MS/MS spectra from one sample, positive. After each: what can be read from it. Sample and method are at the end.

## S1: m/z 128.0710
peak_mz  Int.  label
70.0654  231  C4H8N+
82.0653  409  C5H8N+
86.0065  175
86.0602  74  C4H8NO+
88.0758  1000
111.9685  71
128.0709  294  C6H10NO2+ (precursor)
-> C6H10NO2+; most likely C6H9NO2 as [M+H]+. No structure assigned. Likely class: Carboxylic acids and derivatives. Eluted at 1.6 min.
Candidates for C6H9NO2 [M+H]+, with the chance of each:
- 2,3,4,5-tetrahydropyridine-2-carboxylic acid, O=C(O)C1CCCC=N1: 0.10
- 4-methyl-2,3-dihydro-1H-pyrrole-2-carboxylic acid, CC1=CNC(C(=O)O)C1: 0.06
- something else: 0.84

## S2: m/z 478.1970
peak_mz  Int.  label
56.0499  43  C3H6N+
70.0654  329  C4H8N+
84.0445  264  C4H6NO+
86.0965  79  C5H12N+
90.0549  186  C3H8NO2+
102.0551  804  C4H8NO2+
104.0526  51  C4H10NS+
110.0716  46  C5H8N3+
129.1026  42  C6H13N2O+
130.0503  78  C5H8NO3+
155.0817  66  C7H11N2O2+
167.0816  1000  C8H11N2O2+
201.0876  890  C8H13N2O4+
202.0912  68
215.0853  285
217.1184  52  C9H17N2O4+
219.0975  280  C8H15N2O5+
236.0723  45
237.1208  186
238.1249  86
243.0803  364
263.0641  56
372.1224  209  C15H22N3O6S+
373.1257  64
378.1268  46
379.1306  142
468.5329  45
478.1985  488  C18H32N5O8S+ (precursor)
-> Ion formula probably C18H32N5O8S+. This ion alone may not settle the call. Eluted at 3.0 min.

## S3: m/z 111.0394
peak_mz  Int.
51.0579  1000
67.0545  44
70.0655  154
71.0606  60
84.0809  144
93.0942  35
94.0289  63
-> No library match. No confident formula. Eluted at 0.5 min.

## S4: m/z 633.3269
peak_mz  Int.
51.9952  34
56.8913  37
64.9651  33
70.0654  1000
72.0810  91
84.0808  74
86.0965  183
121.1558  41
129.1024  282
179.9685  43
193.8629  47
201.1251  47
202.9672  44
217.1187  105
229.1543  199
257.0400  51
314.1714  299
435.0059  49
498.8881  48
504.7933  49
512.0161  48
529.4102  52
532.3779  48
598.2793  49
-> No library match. No confident formula. Small ions: 129.1024 C6H13N2O+, 86.0965 C5H12N+, 84.0808 C5H10N+, 72.0810 C4H10N+, 70.0654 C4H8N+. Possible markers: 86.0965 (leucine or isoleucine immonium), 70.0654 (proline immonium). Eluted at 3.8 min.

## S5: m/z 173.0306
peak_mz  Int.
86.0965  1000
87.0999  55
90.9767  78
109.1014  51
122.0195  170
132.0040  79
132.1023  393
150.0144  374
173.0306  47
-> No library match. No confident formula. Eluted at 2.0 min.

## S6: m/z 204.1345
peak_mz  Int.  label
84.0447  159  C4H6NO+
84.0809  1000  C5H10N+
85.0843  33
90.9768  105
129.1026  552  C6H13N2O+
130.0867  331  C6H12NO2+
141.1028  47  C7H13N2O+
147.1133  153  C6H15N2O2+
169.0970  32
186.1244  48  C8H16N3O2+
187.1082  155  C8H15N2O3+
204.1347  279  C8H18N3O3+ (precursor)
-> Tentatively GK dipeptide, NCCCCC(NC(=O)CN)C(=O)O or a related isomer (C8H17N3O3, [M+H]+). Likely class: Carboxylic acids and derivatives. Eluted at 0.4 min.
Candidates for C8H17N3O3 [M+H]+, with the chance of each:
- GK dipeptide, NCCCCC(NC(=O)CN)C(=O)O: 0.51
- lysylglycine, NCCCCC(N)C(=O)NCC(=O)O: 0.10
- something else: 0.39

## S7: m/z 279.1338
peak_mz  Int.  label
55.0757  47
56.9851  50
65.0736  47
66.0558  51
70.0654  1000  C4H8N+
72.0811  53  C4H10N+
74.0905  41
84.0445  85  C4H6NO+
84.0809  84  C5H10N+
86.0965  109  C5H12N+
101.8522  51
121.9916  61
149.0234  89  C8H5O3+
279.1344  132  C14H19N2O4+ (precursor)
-> Ion formula probably C14H19N2O4+. Likely class: Carboxylic acids and derivatives. Eluted at 1.3 min.
Candidates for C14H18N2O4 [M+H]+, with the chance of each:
- prolyltyrosine, O=C(O)C(Cc1ccc(O)cc1)NC(=O)C1CCCN1: 0.44
- something else: 0.56

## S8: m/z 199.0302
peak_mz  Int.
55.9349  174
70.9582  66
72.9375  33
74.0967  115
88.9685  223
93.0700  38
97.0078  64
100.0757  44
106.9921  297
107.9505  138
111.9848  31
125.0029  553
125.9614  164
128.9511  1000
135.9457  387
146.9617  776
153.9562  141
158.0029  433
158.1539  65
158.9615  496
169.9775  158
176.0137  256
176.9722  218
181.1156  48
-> Reads as inorganic or metal-containing ion. Eluted at 2.5 min.

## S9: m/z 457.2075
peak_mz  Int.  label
84.0444  41  C4H6NO+
104.8981  31
107.0494  335  C7H7O+
120.0813  231  C8H10N+
122.0101  35
136.0760  346  C8H10NO+
159.1517  35
166.0866  135  C9H12NO2+
202.0866  38
247.1077  431  C13H15N2O3+
249.8690  33
267.0589  34
275.1027  1000  C14H15N2O4+
276.1055  177
292.1296  286  C14H18N3O4+
406.4399  33
435.3905  38
-> Tentatively Gln-Tyr-Phe, NC(=O)CCC(N)C(=O)NC(Cc1ccc(O)cc1)C(=O)NC(Cc1ccccc1)C(=O)O or a related isomer (C23H28N4O6, [M+H]+). Eluted at 1.1 min.
Candidates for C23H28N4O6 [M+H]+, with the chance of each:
- Gln-Tyr-Phe, NC(=O)CCC(N)C(=O)NC(Cc1ccc(O)cc1)C(=O)NC(Cc1ccccc1)C(=O)O: 0.50
- Tyr-Gln-Phe, NC(=O)CCC(NC(=O)C(N)Cc1ccc(O)cc1)C(=O)NC(Cc1ccccc1)C(=O)O: 0.04
- something else: 0.46

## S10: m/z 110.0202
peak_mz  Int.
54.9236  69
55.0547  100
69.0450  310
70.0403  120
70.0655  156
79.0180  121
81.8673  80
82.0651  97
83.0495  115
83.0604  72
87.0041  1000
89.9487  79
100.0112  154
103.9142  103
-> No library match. No confident formula. Eluted at 0.7 min.

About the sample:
Source: Staphylococcus aureus
Instrument: Q Exactive
Preparation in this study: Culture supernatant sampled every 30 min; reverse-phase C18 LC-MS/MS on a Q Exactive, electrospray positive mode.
Material: culture supernatant
Time: 120 min
Medium: cation-adjusted Mueller-Hinton broth
Method: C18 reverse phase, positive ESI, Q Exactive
Strain: USA300
Title: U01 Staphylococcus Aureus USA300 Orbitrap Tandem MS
Keywords: RPMI, CA-MHB, Exometabolomics
MassIVE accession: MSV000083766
